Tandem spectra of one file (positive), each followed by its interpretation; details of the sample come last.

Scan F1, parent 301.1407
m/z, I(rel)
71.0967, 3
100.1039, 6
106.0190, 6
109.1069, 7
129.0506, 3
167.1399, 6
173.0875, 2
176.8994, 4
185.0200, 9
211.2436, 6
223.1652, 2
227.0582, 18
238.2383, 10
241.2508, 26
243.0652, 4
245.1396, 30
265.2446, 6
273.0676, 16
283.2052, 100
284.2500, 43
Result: The ion is C16H22NaO4+. Another ion of the same compound would help confirm this. Some main peaks are unassigned, so the spectrum may be mixed. Retention time: 14.8 min.

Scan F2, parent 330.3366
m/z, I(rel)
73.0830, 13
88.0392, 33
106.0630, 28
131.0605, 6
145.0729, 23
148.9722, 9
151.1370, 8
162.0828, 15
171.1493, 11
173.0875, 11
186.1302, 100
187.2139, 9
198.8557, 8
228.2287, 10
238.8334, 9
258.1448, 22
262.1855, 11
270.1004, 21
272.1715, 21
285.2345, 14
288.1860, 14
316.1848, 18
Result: Tentative composition C20H44NO2+. Some main peaks are unassigned, so the spectrum may be mixed. Retention time: 13.8 min.

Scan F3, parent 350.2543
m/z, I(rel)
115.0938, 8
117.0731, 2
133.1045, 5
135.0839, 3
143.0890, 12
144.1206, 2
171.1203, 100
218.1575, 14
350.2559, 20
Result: Tentative formulas, best first: C18H40NOS2+ (score 0.20, explains 84%). Retention time: 13.3 min.

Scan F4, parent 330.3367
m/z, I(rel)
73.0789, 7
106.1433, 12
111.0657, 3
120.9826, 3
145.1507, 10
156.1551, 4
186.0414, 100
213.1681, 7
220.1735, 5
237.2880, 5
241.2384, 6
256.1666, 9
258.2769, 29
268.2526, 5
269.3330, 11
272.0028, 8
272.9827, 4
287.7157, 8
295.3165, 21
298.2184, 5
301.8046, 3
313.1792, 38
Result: Tentative composition C20H44NO2+. Some main peaks are unassigned, so the spectrum may be mixed. Retention time: 13.2 min.

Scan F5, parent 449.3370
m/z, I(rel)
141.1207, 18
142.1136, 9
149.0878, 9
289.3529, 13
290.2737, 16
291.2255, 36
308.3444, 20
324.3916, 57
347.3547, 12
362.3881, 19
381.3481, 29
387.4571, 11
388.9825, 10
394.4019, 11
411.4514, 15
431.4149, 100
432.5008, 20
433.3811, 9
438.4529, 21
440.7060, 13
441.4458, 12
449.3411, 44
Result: Tentative composition C26H45N2O4+. This scan alone may not settle the call. Some main peaks are unassigned, so the spectrum may be mixed. Retention time: 14.1 min.

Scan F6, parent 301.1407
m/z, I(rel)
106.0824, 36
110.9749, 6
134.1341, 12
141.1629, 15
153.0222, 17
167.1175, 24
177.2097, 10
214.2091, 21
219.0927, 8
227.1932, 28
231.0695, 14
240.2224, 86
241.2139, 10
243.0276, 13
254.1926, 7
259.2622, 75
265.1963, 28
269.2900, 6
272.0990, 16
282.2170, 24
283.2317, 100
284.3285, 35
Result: The ion is C16H22NaO4+. Another ion of the same compound would help confirm this. Retention time: 13.9 min.

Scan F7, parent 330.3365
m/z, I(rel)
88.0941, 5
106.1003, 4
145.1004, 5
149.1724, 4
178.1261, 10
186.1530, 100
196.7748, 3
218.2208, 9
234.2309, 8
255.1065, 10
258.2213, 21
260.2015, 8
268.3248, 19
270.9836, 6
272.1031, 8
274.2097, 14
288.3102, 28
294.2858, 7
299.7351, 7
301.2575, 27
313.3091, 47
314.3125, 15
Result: The ion is C20H44NO2+. Some main peaks are unassigned, so the spectrum may be mixed. Retention time: 14.9 min.

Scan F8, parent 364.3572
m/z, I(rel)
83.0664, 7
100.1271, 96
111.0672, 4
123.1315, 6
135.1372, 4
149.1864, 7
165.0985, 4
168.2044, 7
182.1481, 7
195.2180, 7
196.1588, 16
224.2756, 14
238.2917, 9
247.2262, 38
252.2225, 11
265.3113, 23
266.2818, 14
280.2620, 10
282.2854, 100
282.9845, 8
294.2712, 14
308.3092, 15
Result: Tentative composition C24H46NO+. This scan alone may not settle the call. Some main peaks are unassigned, so the spectrum may be mixed. Retention time: 13.5 min.

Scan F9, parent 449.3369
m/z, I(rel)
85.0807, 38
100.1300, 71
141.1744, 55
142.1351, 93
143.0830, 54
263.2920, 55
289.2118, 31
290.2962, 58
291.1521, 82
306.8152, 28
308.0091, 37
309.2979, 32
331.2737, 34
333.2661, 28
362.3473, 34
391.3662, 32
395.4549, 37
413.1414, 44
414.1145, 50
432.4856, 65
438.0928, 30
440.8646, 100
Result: Tentative composition C26H45N2O4+. This scan alone may not settle the call. Some main peaks are unassigned, so the spectrum may be mixed. Retention time: 14.5 min.

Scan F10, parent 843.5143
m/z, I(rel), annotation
93.0696, 2, 
95.0854, 3, 
120.9662, 46, 
121.1012, 3, 
176.9924, 3, 
184.0736, 10, 
195.0031, 12, C3H9NaO6P+
265.2537, 2, 
283.0193, 8, C6H13NaO9P+
337.2744, 2, 
339.2899, 100, C21H39O3+
361.2722, 12, C21H38NaO3+
385.2741, 72, C25H37O3+
387.2888, 2, 
407.2563, 88, 
425.2660, 4, 
441.2396, 3, 
459.2486, 45, C21H41NaO7P+
487.2203, 7, C25H37NaO6P+
505.2328, 85, C25H39NaO7P+
507.2486, 4, 
843.5026, 2, 
Result: Tentative composition C46H77NaO10P+. Retention time: 14.3 min.

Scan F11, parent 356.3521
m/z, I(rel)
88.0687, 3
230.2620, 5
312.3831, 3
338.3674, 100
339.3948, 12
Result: The ion is C22H46NO2+. Retention time: 15.1 min.

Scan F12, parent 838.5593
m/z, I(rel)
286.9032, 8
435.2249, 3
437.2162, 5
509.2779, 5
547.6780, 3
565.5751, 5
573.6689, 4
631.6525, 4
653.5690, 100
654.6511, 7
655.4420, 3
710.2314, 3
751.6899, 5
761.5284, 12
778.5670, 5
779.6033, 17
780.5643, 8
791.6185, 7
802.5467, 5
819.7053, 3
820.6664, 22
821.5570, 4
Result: Tentative composition C46H81NO10P+. Another ion of the same compound would help confirm this. Retention time: 14.3 min.

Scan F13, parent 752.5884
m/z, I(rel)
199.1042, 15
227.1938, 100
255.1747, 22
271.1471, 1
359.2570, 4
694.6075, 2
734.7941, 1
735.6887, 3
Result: The ion is C40H82NO11+. This scan alone may not settle the call. Some main peaks are unassigned, so the spectrum may be mixed. Retention time: 13.4 min.

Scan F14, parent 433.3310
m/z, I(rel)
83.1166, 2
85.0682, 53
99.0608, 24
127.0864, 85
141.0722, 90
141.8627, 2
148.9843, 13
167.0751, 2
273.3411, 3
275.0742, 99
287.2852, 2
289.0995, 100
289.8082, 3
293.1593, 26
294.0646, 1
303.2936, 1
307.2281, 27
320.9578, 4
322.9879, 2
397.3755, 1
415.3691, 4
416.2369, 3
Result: Tentative composition C27H45O4+. This scan alone may not settle the call. Some main peaks are unassigned, so the spectrum may be mixed. Retention time: 14.8 min.

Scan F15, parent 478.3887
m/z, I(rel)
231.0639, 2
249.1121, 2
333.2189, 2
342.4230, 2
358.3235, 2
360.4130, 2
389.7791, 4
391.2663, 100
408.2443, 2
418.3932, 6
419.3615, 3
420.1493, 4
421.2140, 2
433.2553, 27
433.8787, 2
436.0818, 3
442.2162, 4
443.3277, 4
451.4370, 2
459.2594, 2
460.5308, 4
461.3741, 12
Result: Tentative composition C29H52NO4+. This scan alone may not settle the call. Some main peaks are unassigned, so the spectrum may be mixed. Retention time: 14.2 min.

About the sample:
Source: Homo sapiens
Mass spectrometer: LTQ Orbitrap Velos
Time: 72 h
Method: positive ion mode lipidomics, LC-MS/MS
Strain: Huh7 cell line
Material: cultured cells (lipid extract)
Dose: 30 uM
Data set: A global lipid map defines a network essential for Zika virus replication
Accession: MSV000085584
